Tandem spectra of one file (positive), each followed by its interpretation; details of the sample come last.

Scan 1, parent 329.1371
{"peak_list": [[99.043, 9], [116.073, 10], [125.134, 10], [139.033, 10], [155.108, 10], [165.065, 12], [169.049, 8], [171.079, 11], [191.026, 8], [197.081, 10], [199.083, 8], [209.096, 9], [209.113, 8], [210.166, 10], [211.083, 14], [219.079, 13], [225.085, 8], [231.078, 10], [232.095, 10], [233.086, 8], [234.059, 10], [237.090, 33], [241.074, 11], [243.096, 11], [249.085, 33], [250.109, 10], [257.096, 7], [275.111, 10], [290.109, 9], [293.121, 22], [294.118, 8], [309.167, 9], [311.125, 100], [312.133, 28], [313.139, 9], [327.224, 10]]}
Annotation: C19H21O5+; most likely C19H20O5 as [M+H]+. No structure assigned. A better scan would help confirm this. Estimated probability 0.78. RT = 193 s.
Fragment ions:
m/z 312.133 C19H20O4+•
m/z 311.125 C19H19O4+ (loss of H2O)
m/z 257.096 C19H13O+ (loss of H8O4)
m/z 237.090 C16H13O2+ (loss of C3H8O3)
m/z 219.079 C16H11O+
m/z 209.096 C15H13O+
m/z 197.081 C10H13O4+
m/z 171.079 C12H11O+
m/z 169.049 C8H9O4+
Structure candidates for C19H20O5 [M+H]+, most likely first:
O=C1CCc2ccc(O)c(c2)-c2cc(ccc2O)CC(O)C(O)C1: 0.06
Casuarinondiol, O=C1CCC(O)Cc2ccc(O)c(c2)-c2cc(ccc2O)CC1O: 0.04
none of these: 0.90

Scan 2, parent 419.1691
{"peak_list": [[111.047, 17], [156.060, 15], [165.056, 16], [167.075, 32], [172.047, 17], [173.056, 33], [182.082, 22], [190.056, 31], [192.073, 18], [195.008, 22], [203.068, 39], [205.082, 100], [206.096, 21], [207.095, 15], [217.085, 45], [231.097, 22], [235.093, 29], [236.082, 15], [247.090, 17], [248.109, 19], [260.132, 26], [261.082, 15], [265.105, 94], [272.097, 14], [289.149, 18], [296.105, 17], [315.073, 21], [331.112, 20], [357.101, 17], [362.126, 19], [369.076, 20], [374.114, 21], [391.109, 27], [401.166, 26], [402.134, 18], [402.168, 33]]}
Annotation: Composition C22H27O8+; not identified further. A better scan would help confirm this. Much of the strong signal is not assigned to this ion. RT = 193 s

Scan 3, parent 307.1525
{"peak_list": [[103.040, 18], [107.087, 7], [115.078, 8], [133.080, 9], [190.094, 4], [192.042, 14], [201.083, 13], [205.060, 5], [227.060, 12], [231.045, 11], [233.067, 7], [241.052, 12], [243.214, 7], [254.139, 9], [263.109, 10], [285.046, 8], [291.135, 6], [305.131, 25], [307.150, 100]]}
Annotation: Ion formula probably C15H24NaO5+. A better scan would help confirm this. RT = 193 s

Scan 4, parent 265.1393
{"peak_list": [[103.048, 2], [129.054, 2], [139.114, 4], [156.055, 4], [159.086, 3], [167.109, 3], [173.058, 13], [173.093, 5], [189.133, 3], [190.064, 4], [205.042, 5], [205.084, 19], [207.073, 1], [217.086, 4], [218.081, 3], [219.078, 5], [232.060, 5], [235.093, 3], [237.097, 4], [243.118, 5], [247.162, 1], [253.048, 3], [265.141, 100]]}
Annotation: Ion formula probably C13H22NaO4+. This ion alone may not settle the call. RT = 194 s

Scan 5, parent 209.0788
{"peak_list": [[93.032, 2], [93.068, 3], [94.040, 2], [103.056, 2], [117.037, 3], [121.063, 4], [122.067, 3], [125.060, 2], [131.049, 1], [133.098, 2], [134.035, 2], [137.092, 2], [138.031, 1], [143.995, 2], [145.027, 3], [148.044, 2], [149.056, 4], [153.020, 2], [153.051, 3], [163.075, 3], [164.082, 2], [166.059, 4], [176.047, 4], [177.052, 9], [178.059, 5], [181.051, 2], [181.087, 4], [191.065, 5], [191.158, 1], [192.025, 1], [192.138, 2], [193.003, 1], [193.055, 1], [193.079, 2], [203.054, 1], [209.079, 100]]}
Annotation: Ion formula probably C9H14NaO4+. A better scan would help confirm this. RT = 195 s

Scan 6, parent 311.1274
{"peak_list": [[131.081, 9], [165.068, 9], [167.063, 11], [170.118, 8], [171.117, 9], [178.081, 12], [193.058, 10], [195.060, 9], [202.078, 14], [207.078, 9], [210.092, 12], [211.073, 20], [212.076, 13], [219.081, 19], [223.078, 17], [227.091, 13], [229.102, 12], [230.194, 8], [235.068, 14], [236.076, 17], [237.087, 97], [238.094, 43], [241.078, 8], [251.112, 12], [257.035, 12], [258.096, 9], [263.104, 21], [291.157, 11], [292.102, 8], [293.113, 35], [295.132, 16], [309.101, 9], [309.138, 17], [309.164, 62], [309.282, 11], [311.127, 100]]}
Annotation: Ion formula probably C19H19O4+. Much of the strong signal is not assigned to this ion. RT = 195 s

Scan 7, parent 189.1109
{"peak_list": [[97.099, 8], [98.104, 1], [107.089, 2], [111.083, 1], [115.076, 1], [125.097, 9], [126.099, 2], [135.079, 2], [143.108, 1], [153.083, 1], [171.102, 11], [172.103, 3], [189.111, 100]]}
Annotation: Composition C9H17O4+; not identified further. A better scan would help confirm this. Estimated probability 0.94. RT = 196 s.
Fragment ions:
m/z 189.111 precursor
m/z 171.102 C9H15O3+ (loss of H2O)
m/z 125.097 C8H13O+ (loss of CH2O2 + H2O)
m/z 115.076 C6H11O2+ (loss of C3H6O2)

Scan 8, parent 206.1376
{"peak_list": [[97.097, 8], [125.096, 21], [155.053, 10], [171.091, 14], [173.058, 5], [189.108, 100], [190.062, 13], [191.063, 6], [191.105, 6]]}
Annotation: Ion formula probably C9H20NO4+. A better scan would help confirm this. RT = 196 s

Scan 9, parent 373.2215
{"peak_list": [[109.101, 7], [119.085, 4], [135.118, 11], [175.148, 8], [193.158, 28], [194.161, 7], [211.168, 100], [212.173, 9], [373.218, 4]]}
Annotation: Tentatively CC1=C(CCC(C)OC2OC(CO)C(O)C(O)C2O)C(C)(C)CC(=O)C1 or a related isomer (C19H32O7, [M+H]+). Estimated probability 0.55. RT = 196 s.
Fragment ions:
m/z 373.218 precursor
m/z 211.168 C13H23O2+
m/z 193.158 C13H21O+
m/z 175.148 C13H19+
m/z 119.085 C9H11+
m/z 109.101 C8H13+
Structure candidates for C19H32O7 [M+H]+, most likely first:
CC1=C(CCC(C)OC2OC(CO)C(O)C(O)C2O)C(C)(C)CC(=O)C1: 0.55
none of these: 0.45

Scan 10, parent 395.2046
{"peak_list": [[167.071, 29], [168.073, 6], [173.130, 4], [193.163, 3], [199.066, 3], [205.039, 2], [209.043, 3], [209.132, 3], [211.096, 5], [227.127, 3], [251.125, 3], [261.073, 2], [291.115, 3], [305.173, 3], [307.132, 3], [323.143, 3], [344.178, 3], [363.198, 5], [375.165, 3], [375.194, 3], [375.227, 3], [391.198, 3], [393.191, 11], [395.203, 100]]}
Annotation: C19H32NaO7+; most likely C19H32O7 as [M+Na]+. No structure assigned. This ion alone may not settle the call. Estimated probability 0.81. RT = 197 s.
Fragment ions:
m/z 395.203 precursor
m/z 251.125 C12H20NaO4+
m/z 227.127 C12H19O4+
m/z 211.096 C11H15O4+
m/z 209.132 C16H17+
m/z 167.071 C9H11O3+

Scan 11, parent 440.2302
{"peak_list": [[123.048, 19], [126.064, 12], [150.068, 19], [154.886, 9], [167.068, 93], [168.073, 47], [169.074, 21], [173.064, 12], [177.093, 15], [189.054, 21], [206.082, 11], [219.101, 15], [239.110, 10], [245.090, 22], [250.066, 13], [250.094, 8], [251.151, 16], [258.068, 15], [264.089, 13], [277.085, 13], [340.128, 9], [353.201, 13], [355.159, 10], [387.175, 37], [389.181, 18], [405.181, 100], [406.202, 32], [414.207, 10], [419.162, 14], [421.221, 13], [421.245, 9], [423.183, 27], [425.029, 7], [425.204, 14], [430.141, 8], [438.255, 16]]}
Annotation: Ion formula probably C22H34NO8+. A better scan would help confirm this. RT = 198 s

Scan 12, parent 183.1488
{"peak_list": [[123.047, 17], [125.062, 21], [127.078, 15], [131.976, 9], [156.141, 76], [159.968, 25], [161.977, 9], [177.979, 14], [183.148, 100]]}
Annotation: Composition C10H19N2O+; not identified further. A better scan would help confirm this. Much of the strong signal is not assigned to this ion. RT = 202 s

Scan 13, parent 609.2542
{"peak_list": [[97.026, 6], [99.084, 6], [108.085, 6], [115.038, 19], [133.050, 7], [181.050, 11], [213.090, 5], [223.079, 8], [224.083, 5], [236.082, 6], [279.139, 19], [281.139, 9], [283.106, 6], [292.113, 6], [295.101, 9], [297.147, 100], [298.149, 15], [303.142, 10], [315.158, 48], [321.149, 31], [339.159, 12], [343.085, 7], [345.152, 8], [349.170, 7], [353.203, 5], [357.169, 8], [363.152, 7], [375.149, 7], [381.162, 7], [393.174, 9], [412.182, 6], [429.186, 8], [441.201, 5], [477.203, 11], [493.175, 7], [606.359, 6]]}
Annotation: Ion formula probably C30H41O13+. Estimated probability 0.87. RT = 203 s.
Fragment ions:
m/z 393.174 C17H29O10+
m/z 375.149 C13H27O12+
m/z 363.152 C12H27O12+
m/z 357.169 C21H25O5+
m/z 345.152 C16H25O8+
m/z 343.085 C11H19O12+
m/z 339.159 C21H23O4+
m/z 321.149 C21H21O3+
m/z 315.158 C19H23O4+
m/z 303.142 C14H23O7+
m/z 297.147 C19H21O3+
m/z 295.101 C11H19O9+
m/z 281.139 C15H21O5+
m/z 279.139 C19H19O2+
m/z 213.090 C14H13O2+
m/z 181.050 C9H9O4+
m/z 133.050 C5H9O4+
m/z 115.038 C5H7O3+

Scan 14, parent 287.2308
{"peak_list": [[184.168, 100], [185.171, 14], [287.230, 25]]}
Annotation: C15H31N2O3+; most likely C15H30N2O3 as [M+H]+. No structure assigned. A better scan would help confirm this. Estimated probability 0.71. RT = 204 s.
Fragment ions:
m/z 287.230 precursor
m/z 184.168 C11H22NO+
Structure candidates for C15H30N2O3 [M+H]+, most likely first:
carboxymethyl-dimethyl-[3-(octanoylamino)propyl]azanium, CCCCCCCC(=O)NCCC[N+](C)(C)CC(=O)[O-]: 0.38
none of these: 0.62

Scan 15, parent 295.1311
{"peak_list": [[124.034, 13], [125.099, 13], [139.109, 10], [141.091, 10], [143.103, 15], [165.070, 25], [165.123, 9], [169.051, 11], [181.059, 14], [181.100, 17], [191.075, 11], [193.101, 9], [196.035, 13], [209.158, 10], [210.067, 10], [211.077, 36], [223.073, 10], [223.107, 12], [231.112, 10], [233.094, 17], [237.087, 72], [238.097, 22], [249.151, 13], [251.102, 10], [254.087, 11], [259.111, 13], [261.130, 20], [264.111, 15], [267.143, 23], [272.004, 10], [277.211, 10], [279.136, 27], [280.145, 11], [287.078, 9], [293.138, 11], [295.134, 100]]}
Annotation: Ion formula probably C19H19O3+. A better scan would help confirm this. Much of the strong signal is not assigned to this ion. RT = 205 s

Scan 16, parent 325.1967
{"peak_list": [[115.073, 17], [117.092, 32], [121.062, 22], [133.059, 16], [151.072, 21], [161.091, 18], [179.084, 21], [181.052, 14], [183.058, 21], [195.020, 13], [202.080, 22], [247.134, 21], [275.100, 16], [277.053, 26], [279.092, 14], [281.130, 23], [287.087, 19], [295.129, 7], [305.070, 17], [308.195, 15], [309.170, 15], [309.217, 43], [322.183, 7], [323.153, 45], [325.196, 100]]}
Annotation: Ion formula probably C16H30NaO5+. A better scan would help confirm this. Much of the strong signal is not assigned to this ion. RT = 205 s

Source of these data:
Species: Homo sapiens
Mass spectrometer: maXis
Study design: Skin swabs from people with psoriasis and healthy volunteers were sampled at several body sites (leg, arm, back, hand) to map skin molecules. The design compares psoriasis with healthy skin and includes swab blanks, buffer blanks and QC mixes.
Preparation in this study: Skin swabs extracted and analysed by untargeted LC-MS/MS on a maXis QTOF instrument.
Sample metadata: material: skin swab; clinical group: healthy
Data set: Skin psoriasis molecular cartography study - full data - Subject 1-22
